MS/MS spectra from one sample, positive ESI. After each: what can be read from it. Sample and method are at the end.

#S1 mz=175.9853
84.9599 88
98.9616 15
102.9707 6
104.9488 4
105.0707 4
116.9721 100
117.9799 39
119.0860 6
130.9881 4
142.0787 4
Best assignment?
Likely inorganic or metal-containing ion. Eluted at 578 s.

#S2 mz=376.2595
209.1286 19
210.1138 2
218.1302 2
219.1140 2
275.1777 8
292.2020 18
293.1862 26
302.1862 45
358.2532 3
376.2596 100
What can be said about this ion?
Likely CC(C)(C)C(=O)Nc1cc(NC(=O)C(C)(C)C)cc(NC(=O)C(C)(C)C)c1 (C21H33N3O3, [M+H]+). Eluted at 569 s.
Peak formulas, by exact mass: 209.1286 C11H17N2O2+; 292.2020 C16H26N3O2+; 293.1862 C16H25N2O3+; 302.1862 C17H24N3O2+; 376.2596 C21H34N3O3+ (precursor)
Structure candidates for C21H33N3O3 [M+H]+, most likely first: CC(C)(C)C(=O)Nc1cc(NC(=O)C(C)(C)C)cc(NC(=O)C(C)(C)C)c1: 75%; not listed: 25%

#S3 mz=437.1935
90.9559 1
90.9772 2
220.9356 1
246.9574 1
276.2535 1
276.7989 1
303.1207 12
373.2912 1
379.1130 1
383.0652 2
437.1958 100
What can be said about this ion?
Tentative composition C24H30NaO6+. Eluted at 596 s.
Peak formulas, by exact mass: 303.1207 C15H20NaO5+; 437.1958 C24H30NaO6+ (precursor)

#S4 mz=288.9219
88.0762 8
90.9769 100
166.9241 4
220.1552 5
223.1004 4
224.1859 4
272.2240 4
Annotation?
Likely inorganic or metal-containing ion. A better scan would help confirm this. Eluted at 573 s.

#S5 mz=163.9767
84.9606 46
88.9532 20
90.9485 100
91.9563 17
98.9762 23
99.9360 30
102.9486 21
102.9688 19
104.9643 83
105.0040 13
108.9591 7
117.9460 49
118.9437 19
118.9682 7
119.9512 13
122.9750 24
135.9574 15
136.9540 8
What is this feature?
Likely inorganic or metal-containing ion. Eluted at 601 s.

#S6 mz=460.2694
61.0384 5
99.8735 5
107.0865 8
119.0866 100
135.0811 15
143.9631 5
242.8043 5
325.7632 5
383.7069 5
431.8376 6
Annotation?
Tentative composition C26H38NO6+. A better scan would help confirm this. Eluted at 586 s.
Peak formulas, by exact mass: 107.0865 C8H11+; 119.0866 C9H11+; 135.0811 C9H11O+

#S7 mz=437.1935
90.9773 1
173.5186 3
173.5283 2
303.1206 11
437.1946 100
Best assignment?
Composition C24H30NaO6+; not identified further. A better scan would help confirm this. Eluted at 592 s.
Peak formulas, by exact mass: 303.1206 C15H20NaO5+; 437.1946 C24H30NaO6+ (precursor)
Structure candidates for C24H30O6 [M+Na]+, most likely first: Dimethyldibenzylidene sorbitol, Cc1ccc(C2OC3COC(c4ccc(C)c(C)c4)OC3C(C(O)CO)O2)cc1C: 5%; CCc1ccc(C2OC3COC(c4ccc(CC)cc4)OC3C(C(O)CO)O2)cc1: 3%; Cc1ccc(C2OC3COC(c4ccc(C)cc4C)OC3C(C(O)CO)O2)c(C)c1: 3%; Cc1cc(C)cc(C2OC3COC(c4cc(C)cc(C)c4)OC3C(C(O)CO)O2)c1: 3%; not listed: 86%

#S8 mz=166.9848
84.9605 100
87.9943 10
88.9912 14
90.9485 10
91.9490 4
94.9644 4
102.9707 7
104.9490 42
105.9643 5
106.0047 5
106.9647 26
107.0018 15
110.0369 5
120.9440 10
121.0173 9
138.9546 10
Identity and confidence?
Likely inorganic or metal-containing ion. Eluted at 572 s.

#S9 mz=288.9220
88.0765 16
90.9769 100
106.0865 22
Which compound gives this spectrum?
Likely inorganic or metal-containing ion. Eluted at 607 s.

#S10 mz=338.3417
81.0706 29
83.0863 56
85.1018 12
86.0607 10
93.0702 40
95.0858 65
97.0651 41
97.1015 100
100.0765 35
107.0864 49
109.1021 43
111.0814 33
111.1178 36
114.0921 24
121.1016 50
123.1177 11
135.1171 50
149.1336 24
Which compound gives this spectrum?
Likely formula C22H43NO ([M+H]+, ion C22H44NO+). Likely class: Fatty Acyls. Eluted at 605 s.
Peak formulas, by exact mass: 81.0706 C6H9+; 83.0863 C6H11+; 85.1018 C6H13+; 86.0607 C4H8NO+; 93.0702 C7H9+; 95.0858 C7H11+; 97.0651 C6H9O+; 97.1015 C7H13+; 100.0765 C5H10NO+; 107.0864 C8H11+; 109.1021 C8H13+; 111.0814 C7H11O+; 111.1178 C8H15+; 114.0921 C6H12NO+; 121.1016 C9H13+; 123.1177 C9H15+; 135.1171 C10H15+

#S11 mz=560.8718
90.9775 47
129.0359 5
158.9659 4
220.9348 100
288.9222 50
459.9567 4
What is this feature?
Likely inorganic or metal-containing ion. Eluted at 596 s.

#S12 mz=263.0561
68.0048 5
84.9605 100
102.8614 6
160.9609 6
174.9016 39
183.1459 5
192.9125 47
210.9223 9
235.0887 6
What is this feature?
Likely inorganic or metal-containing ion. Eluted at 579 s.

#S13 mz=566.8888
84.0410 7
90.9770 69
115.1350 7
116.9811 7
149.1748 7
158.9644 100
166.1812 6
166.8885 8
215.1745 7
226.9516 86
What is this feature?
Likely inorganic or metal-containing ion. Eluted at 593 s.

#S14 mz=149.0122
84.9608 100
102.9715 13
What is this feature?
Likely inorganic or metal-containing ion. Eluted at 605 s.

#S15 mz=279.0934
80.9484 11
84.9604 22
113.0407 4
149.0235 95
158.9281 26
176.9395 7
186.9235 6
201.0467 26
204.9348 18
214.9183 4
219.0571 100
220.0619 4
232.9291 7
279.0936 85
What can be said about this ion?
Composition C18H16OP+; not identified further. Some main peaks are unassigned, so the spectrum may be mixed. Eluted at 589 s.

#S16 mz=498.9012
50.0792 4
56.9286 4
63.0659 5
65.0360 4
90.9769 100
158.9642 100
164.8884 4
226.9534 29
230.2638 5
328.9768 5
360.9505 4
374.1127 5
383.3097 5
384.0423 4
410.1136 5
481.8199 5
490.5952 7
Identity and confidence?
Probably not a sample metabolite as such: salt cluster ion, C7H3O10F6Na6+. Eluted at 609 s.

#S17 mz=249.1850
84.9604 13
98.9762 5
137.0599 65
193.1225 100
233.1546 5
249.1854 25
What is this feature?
Likely 3',5'-Bis(tert-butyl)-4'-hydroxyacetophenone, CC(=O)c1cc(C(C)(C)C)c(O)c(C(C)(C)C)c1 (C16H24O2, [M+H]+). Eluted at 607 s.
Peak formulas, by exact mass: 137.0599 C8H9O2+; 193.1225 C12H17O2+; 233.1546 C15H21O2+; 249.1854 C16H25O2+ (precursor)
Structure candidates for C16H24O2 [M+H]+, most likely first: 3',5'-Bis(tert-butyl)-4'-hydroxyacetophenone, CC(=O)c1cc(C(C)(C)C)c(O)c(C(C)(C)C)c1: 83%; 1-(3,5-dibutyl-4-hydroxyphenyl)ethanone, CCCCc1cc(C(C)=O)cc(CCCC)c1O: 4%; not listed: 13%

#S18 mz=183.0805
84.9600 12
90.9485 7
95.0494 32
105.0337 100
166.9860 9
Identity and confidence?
Likely Benzophenone, O=C(c1ccccc1)c1ccccc1 (C13H10O, [M+H]+). Likely class: Benzene and substituted derivatives. Eluted at 571 s.
Peak formulas, by exact mass: 95.0494 C6H7O+; 105.0337 C7H5O+ benzoyl
Structure candidates for C13H10O [M+H]+, most likely first: Benzophenone, O=C(c1ccccc1)c1ccccc1: 87%; not listed: 13%

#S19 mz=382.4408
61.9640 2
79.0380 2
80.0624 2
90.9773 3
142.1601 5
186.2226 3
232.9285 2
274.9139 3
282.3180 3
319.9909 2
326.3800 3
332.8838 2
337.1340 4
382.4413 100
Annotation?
Tentatively diheptyl(dihexyl)azanium, CCCCCCC[N+](CCCCCC)(CCCCCC)CCCCCCC or a related isomer (C26H56N, [M]+). Eluted at 604 s.

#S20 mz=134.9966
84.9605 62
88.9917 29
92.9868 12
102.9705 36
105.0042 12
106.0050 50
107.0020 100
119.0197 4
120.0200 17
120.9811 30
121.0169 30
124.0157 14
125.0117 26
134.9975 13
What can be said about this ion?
Probably not a sample metabolite as such: calcium adduct ion, CaC2H7O4+. Eluted at 597 s.

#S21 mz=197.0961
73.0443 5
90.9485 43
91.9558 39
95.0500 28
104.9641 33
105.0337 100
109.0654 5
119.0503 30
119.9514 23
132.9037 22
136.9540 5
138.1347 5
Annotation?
Likely formula C14H12O ([M+H]+, ion C14H13O+). Some main peaks are unassigned, so the spectrum may be mixed. Eluted at 590 s.

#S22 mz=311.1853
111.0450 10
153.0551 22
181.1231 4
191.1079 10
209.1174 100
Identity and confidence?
Tentative composition C17H27O5+. Another ion of the same compound would help confirm this. Eluted at 577 s.
Peak formulas, by exact mass: 111.0450 C6H7O2+; 153.0551 C8H9O3+; 181.1231 C11H17O2+; 209.1174 C12H17O3+

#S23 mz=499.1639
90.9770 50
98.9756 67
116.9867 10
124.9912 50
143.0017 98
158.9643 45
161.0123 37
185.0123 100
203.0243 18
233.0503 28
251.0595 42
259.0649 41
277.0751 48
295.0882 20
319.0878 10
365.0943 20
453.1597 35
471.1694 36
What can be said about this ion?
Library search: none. Formula: undetermined. Neutral losses: CO to 471.1694, CH2O2 to 453.1597. Eluted at 582 s.

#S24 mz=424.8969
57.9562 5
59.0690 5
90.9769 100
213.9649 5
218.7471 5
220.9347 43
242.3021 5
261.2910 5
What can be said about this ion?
Likely inorganic or metal-containing ion. Eluted at 569 s.

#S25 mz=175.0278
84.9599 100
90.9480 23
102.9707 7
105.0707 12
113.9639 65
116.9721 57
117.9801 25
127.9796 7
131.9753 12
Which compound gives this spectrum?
Likely inorganic or metal-containing ion. Eluted at 585 s.

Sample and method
MS platform: Thermo Fusion
Material: metabolite standards
Run type: standard
Project: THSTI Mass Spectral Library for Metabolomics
